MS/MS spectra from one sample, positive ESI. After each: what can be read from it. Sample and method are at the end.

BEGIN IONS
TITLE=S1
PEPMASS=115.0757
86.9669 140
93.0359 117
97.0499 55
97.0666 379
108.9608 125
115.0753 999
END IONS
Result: C6H11O2+; most likely C6H10O2 as [M+H]+. No structure assigned. Retention time: 0.7 min.

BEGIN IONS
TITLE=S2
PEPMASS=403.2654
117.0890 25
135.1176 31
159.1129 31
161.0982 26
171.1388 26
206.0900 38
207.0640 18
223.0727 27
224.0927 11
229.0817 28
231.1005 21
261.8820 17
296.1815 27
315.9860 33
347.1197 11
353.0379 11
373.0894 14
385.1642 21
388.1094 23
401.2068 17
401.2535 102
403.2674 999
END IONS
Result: By mass alone: 171.1388 C10H19O2+, 135.1176 C10H15+. Retention time: 4.5 min.

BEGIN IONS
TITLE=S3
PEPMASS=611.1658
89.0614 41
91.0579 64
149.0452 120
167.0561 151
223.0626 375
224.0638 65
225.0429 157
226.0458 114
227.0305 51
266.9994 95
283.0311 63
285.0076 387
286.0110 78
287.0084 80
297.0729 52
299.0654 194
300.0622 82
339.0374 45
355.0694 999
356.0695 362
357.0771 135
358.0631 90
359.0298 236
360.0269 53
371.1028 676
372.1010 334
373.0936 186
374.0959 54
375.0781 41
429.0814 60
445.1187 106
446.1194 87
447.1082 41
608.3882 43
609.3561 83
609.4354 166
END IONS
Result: Reads as siloxane background ion. Retention time: 11.2 min.

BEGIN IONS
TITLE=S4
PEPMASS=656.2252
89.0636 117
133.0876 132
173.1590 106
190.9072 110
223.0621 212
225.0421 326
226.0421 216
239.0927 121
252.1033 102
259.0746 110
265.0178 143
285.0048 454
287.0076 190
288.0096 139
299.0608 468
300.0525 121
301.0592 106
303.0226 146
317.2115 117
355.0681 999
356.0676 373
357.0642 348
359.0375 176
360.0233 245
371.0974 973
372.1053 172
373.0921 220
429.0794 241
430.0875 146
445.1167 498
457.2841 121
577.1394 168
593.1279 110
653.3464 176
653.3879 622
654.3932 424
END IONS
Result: Reads as siloxane background ion. This scan alone may not settle the call. Retention time: 12.7 min.

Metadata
Species: Citrus sinensis
Acquired on: maXis 4G
Study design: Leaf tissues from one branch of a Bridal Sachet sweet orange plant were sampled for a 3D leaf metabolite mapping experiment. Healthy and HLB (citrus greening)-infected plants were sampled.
Run details: material: leaf; extract: ethanol (100%)
Study: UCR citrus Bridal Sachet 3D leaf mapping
Tags: citrus, orange, HLB, greening, leaf
Repository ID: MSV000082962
